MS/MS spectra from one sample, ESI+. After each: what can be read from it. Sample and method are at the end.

Scan(Spectrum="S1", PrecMz=798.5418, ChargeState="1+", ms2=[(60.082, 3), (86.097, 16, "C5H12N+"), (125.000, 10), (184.074, 100), (185.077, 3), (798.542, 11, "C42H82KNO8P+ precursor")])
Interpretation: A weak lead: PC 34:1, C42H82NO8P, [M+K]+. This ion alone may not settle the call. Elutes at 10.2 min.

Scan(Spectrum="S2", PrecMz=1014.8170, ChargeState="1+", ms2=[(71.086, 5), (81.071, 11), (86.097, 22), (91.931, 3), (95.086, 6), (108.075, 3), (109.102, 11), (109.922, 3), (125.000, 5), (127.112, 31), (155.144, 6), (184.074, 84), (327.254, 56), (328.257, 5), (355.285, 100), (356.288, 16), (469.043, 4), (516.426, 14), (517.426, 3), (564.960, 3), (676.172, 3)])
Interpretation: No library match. No formula scored well. Low-mass fragments fit 109.102 C8H13+, 95.086 C7H11+, 86.097 C5H12N+, 81.071 C6H9+. Elutes at 10.5 min.

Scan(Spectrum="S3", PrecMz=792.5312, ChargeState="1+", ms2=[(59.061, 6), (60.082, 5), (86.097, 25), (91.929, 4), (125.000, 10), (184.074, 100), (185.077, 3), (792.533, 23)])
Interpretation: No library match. No formula scored well. Low-mass fragments fit 86.097 C5H12N+, 60.082 C3H10N+, 59.061 C2H7N2+. Elutes at 10.1 min.

Scan(Spectrum="S4", PrecMz=852.5639, ChargeState="1+", ms2=[(67.055, 10, "C5H7+"), (69.071, 3), (71.086, 2), (81.071, 11, "C6H9+"), (85.102, 3), (86.097, 16), (91.931, 15), (93.070, 2), (95.086, 11, "C7H11+"), (109.102, 6, "C8H13+"), (123.117, 2), (125.000, 10, "C2H6O4P+"), (146.982, 2), (184.074, 100, "C5H15NO4P+"), (185.077, 9), (575.505, 43, "C37H67O4+"), (576.506, 8), (655.554, 2), (711.150, 2), (852.565, 2, "C43H83NO13P+ precursor")])
Interpretation: Tentative composition C43H83NO13P+. This scan alone may not settle the call. Elutes at 10.5 min.

Scan(Spectrum="S5", PrecMz=788.5805, ChargeState="1+", ms2=[(59.061, 13), (78.874, 3), (86.097, 16, "C5H12N+"), (91.932, 2), (103.042, 3), (109.987, 3), (125.000, 6, "C2H6O4P+"), (126.960, 3), (180.137, 2), (184.074, 100, "C5H15NO4P+"), (262.953, 3), (460.714, 3), (538.067, 3), (756.550, 4)])
Interpretation: Tentative composition C43H83NO9P+. Elutes at 10.2 min.

Scan(Spectrum="S6", PrecMz=355.2839, ChargeState="1+", ms2=[(57.071, 87, "C4H9+"), (59.050, 27, "C3H7O+"), (67.055, 15, "C5H7+"), (71.086, 38, "C5H11+"), (81.071, 21, "C6H9+"), (85.102, 18, "C6H13+"), (87.045, 11, "C4H7O2+"), (89.060, 2), (91.933, 5), (95.086, 25, "C7H11+"), (103.076, 91, "C5H11O2+"), (104.079, 7), (109.102, 11, "C8H13+"), (127.112, 34, "C8H15O+"), (155.143, 24, "C10H19O+"), (175.134, 7, "C9H19O3+ loss of C12H20O"), (355.285, 100, "C21H39O4+ precursor")])
Interpretation: Composition C21H39O4+; not identified further. This scan alone may not settle the call. Elutes at 10.5 min.

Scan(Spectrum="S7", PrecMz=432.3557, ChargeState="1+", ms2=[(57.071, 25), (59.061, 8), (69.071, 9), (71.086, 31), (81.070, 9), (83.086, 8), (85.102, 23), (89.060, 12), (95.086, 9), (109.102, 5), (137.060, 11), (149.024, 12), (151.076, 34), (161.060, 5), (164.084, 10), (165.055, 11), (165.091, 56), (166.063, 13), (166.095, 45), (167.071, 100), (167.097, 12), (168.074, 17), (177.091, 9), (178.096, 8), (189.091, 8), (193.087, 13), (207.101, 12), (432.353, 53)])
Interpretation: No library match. No formula scored well. Low-mass fragments fit 95.086 C7H11+, 89.060 C4H9O2+, 85.102 C6H13+, 83.086 C6H11+, 81.070 C6H9+, 71.086 C5H11+, 69.071 C5H9+, 59.061 C2H7N2+, 57.071 C4H9+. Elutes at 10.0 min.

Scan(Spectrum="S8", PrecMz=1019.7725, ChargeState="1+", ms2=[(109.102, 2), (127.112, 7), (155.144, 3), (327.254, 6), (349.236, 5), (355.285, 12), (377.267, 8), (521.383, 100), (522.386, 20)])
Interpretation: Composition C58H108NaO12+; not identified further. Some main peaks are unassigned, so the spectrum may be mixed. Elutes at 10.5 min.

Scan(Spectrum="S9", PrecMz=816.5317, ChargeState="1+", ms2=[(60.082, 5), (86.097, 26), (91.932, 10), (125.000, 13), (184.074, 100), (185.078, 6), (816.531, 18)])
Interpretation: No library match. No formula scored well. Low-mass fragments fit 86.097 C5H12N+, 60.082 C3H10N+. Elutes at 10.1 min.

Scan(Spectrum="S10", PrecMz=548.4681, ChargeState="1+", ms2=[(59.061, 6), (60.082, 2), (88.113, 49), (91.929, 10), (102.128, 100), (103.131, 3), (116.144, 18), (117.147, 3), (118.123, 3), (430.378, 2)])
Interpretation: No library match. Tentative formulas, best first: C34H62NO4+ 0.69. Low-mass fragments fit 116.144 C7H18N+, 102.128 C6H16N+, 88.113 C5H14N+. Elutes at 10.1 min.

Scan(Spectrum="S11", PrecMz=441.3948, ChargeState="1+", ms2=[(57.071, 49, "C4H9+"), (59.061, 100), (71.086, 76, "C5H11+"), (83.050, 7, "C5H7O+"), (85.102, 43, "C6H13+"), (87.045, 12, "C4H7O2+"), (88.113, 8), (89.061, 6), (91.930, 7), (101.060, 65, "C5H9O2+"), (111.044, 75, "C6H7O2+"), (129.055, 60, "C6H9O3+"), (129.064, 9), (147.065, 55, "C6H11O4+"), (241.181, 8, "C14H25O3+"), (311.258, 10, "C19H35O3+ loss of C8H18O")])
Interpretation: Ion C27H53O4+, likely [M+H]+ of C27H52O4; structure open. Elutes at 10.3 min.
Ranked candidates for C27H52O4 [M+H]+: 0.14 CCCCCCCCCCCCCOC(=O)CCCCC(=O)OCCCCCCCC (in silico); 0.86 something else

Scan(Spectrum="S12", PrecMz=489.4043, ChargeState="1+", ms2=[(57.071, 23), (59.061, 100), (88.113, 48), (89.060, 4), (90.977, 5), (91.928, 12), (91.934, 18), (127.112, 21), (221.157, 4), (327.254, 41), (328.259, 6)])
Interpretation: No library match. No formula scored well. Low-mass fragments fit 88.113 C5H14N+, 59.061 C2H7N2+, 57.071 C4H9+. Elutes at 10.3 min.

Scan(Spectrum="S13", PrecMz=202.1229, ChargeState="1+", ms2=[(102.092, 1), (145.089, 1), (173.084, 1), (174.092, 41, "C11H12NO+ loss of C2H4"), (175.095, 4), (202.123, 100, "C13H16NO+ precursor")])
Interpretation: [M+H]+ of C13H15NO; best candidate, uncertain: 6-ethoxy-2,4-dimethylquinoline, CCOc1ccc2nc(C)cc(C)c2c1. Elutes at 10.1 min.
Ranked candidates for C13H15NO [M+H]+: 0.67 6-ethoxy-2,4-dimethylquinoline, CCOc1ccc2nc(C)cc(C)c2c1; 0.33 something else

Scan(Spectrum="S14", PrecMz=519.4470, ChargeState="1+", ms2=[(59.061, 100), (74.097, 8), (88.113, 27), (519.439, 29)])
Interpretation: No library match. No formula scored well. Low-mass fragments fit 88.113 C5H14N+, 74.097 C4H12N+, 59.061 C2H7N2+. Elutes at 10.3 min.

Scan(Spectrum="S15", PrecMz=461.3635, ChargeState="1+", ms2=[(57.071, 36, "C4H9+"), (59.061, 100), (71.086, 46, "C5H11+"), (85.102, 49, "C6H13+"), (91.932, 12), (99.117, 3), (141.165, 3), (149.024, 34, "C8H5O3+"), (216.749, 2), (425.338, 3)])
Interpretation: Composition C29H49O4+; not identified further. Elutes at 10.2 min.

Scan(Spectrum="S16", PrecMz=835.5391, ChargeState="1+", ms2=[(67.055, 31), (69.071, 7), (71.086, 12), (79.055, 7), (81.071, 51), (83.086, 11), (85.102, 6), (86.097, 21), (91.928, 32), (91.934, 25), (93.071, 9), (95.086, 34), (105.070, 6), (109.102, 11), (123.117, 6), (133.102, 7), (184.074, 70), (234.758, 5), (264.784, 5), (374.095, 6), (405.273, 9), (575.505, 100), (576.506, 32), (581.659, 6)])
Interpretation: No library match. No formula scored well. Low-mass fragments fit 133.102 C10H13+, 123.117 C9H15+, 109.102 C8H13+, 105.070 C8H9+, 95.086 C7H11+, 93.071 C7H9+, 86.097 C5H12N+, 85.102 C6H13+, 83.086 C6H11+, 81.071 C6H9+, 79.055 C6H7+, 71.086 C5H11+, 69.071 C5H9+, 67.055 C5H7+. Elutes at 10.5 min.

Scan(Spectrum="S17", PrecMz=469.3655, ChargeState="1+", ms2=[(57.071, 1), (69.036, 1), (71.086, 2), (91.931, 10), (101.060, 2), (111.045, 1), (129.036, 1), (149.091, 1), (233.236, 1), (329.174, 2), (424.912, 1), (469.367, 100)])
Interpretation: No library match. No formula scored well. Low-mass fragments fit 71.086 C5H11+, 57.071 C4H9+. Elutes at 10.0 min.

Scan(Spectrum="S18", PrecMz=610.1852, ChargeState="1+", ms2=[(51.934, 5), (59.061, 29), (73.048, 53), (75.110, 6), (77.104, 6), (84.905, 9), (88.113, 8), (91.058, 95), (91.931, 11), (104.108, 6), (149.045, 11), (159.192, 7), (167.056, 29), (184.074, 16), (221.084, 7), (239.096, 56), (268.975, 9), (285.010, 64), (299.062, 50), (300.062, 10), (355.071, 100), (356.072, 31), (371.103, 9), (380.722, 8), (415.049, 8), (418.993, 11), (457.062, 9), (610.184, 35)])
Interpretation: Reads as siloxane background ion. Elutes at 10.2 min.

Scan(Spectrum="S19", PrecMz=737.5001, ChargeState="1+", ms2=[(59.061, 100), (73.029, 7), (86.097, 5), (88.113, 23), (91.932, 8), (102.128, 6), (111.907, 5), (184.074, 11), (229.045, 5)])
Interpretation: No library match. No formula scored well. Low-mass fragments fit 102.128 C6H16N+, 88.113 C5H14N+, 73.029 C3H5O2+, 59.061 C2H7N2+. Elutes at 10.2 min.

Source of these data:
Source: Homo sapiens
Acquired on: Q-Exactive
Preparation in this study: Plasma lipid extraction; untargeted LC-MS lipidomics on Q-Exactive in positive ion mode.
Material: plasma
Clinical group: early-stage lung cancer
Method: positive mode LC-MS, Q-Exactive
Title: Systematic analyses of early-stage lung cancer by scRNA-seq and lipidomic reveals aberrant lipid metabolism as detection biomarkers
